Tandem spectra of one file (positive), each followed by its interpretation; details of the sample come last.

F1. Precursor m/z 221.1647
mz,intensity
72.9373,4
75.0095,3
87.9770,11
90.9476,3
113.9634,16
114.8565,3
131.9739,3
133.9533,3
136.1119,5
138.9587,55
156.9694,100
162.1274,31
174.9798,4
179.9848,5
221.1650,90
Reads as inorganic or metal-containing ion. RT = 9.1 min

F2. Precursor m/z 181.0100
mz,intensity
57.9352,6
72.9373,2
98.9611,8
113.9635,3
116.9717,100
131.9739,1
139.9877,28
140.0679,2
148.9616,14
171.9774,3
Reads as inorganic or metal-containing ion. RT = 9.1 min

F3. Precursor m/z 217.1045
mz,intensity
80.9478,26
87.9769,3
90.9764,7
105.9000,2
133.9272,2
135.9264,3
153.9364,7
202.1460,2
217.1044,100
Reads as inorganic or metal-containing ion. RT = 9.1 min

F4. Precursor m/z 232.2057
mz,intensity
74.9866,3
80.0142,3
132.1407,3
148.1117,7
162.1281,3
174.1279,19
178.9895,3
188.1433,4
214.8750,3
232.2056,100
C16H26N+; most likely C16H25N as [M+H]+. No structure assigned. RT = 9.1 min

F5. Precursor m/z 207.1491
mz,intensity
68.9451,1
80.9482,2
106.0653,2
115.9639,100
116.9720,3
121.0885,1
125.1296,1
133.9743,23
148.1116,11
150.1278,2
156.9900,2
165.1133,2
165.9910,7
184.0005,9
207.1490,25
Ion formula probably C12H19N2O+. This ion alone may not settle the call. Some main peaks are unassigned, so the spectrum may be mixed. RT = 9.1 min

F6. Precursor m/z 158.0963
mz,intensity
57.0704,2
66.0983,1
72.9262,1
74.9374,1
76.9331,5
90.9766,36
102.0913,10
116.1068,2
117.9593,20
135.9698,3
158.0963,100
Reads as inorganic or metal-containing ion. A better scan would help confirm this. RT = 9.1 min

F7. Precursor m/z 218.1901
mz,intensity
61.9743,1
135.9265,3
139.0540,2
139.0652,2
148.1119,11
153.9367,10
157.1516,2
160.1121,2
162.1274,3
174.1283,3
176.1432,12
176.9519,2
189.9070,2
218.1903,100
Neutral losses: C3H6 to 176.1432, C4H8 to 162.1274. Ion formula probably C15H24N+. RT = 9.2 min.
Chance of each structure for C15H23N [M+H]+: 3,5,5,8,8-pentamethyl-6,7-dihydronaphthalen-2-amine, Cc1cc2c(cc1N)C(C)(C)CCC2(C)C 0.21; Myrmicarin 217, CCCc1c(CC)c2n3c1CCC3CCC2 0.15; none of these 0.64

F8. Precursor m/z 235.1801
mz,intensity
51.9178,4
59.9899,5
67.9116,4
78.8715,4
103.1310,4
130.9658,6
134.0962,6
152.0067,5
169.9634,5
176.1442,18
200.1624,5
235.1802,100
Ion formula probably C14H23N2O+. A better scan would help confirm this. RT = 9.2 min

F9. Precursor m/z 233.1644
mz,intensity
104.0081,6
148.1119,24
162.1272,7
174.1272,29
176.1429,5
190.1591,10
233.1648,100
Neutral losses: HNCO to 190.1591. C14H21N2O+; most likely C14H20N2O as [M+H]+. No structure assigned. RT = 9.2 min

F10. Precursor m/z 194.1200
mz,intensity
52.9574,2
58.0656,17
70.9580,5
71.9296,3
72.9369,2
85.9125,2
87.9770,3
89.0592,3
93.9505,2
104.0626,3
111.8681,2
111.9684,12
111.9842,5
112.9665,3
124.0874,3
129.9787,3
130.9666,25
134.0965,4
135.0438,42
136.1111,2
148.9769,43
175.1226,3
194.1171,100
C11H16NO2+; most likely C11H15NO2 as [M+H]+. No structure assigned. RT = 9.2 min

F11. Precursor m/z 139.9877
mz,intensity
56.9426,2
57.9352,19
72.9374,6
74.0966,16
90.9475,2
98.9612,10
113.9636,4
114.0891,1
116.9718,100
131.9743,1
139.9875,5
Reads as inorganic or metal-containing ion. RT = 9.2 min

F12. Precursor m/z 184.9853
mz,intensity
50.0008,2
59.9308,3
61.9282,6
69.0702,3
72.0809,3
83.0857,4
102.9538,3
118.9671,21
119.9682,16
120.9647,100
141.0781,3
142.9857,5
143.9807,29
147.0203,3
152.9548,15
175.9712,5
Reads as inorganic or metal-containing ion. RT = 9.2 min

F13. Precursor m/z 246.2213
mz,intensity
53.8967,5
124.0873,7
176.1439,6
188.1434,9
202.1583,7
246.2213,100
C17H28N+; most likely C17H27N as [M+H]+. No structure assigned. RT = 9.3 min.
Chance of each structure for C17H27N [M+H]+: CCC(C)C1CC(C)C(C)c2cc(NC)ccc21 0.05; 4-butan-2-yl-5-ethyl-2-methyl-3-pent-1-en-3-ylpyridine, C=CC(CC)c1c(C)ncc(CC)c1C(C)CC 0.03; N,N-diethyl-3-[(E)-hept-3-en-4-yl]aniline, CCC=C(CCC)c1cccc(N(CC)CC)c1 0.03; none of these 0.89

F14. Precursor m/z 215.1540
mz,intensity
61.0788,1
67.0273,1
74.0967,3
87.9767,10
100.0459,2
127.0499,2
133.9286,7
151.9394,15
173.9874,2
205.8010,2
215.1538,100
Reads as inorganic or metal-containing ion. RT = 9.3 min

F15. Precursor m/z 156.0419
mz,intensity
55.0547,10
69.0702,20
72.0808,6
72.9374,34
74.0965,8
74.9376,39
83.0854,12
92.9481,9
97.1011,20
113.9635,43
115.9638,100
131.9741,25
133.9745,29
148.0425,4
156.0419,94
Reads as inorganic or metal-containing ion. A better scan would help confirm this. RT = 9.3 min

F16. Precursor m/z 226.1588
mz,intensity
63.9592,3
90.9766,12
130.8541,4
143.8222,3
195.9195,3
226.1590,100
Ion formula probably C16H20N+. A better scan would help confirm this. RT = 9.4 min

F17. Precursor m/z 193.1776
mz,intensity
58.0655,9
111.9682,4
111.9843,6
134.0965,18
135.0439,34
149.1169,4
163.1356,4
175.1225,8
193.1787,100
Ion formula probably C13H22N+. The selected precursor is its M+1 isotope peak. RT = 9.4 min

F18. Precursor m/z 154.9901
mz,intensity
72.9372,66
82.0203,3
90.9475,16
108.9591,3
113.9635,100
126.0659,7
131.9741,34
Reads as inorganic or metal-containing ion. RT = 9.4 min

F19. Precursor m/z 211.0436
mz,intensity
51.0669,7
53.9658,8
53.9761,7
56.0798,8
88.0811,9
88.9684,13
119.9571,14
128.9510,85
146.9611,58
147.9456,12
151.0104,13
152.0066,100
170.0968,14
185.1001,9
Reads as inorganic or metal-containing ion. RT = 9.4 min

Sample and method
Source: Rattus norvegicus
Mass spectrometer: Q Exactive
Preparation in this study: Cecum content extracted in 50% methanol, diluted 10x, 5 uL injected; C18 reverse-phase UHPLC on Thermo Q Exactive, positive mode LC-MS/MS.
Setting: site NY
Extract: 50% MeOH
Material: cecum
Method: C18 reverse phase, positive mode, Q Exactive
Dataset: CMI - SEED - Cecum Metabolomics
Keywords: rat, cecum, SEED, CMI
Repository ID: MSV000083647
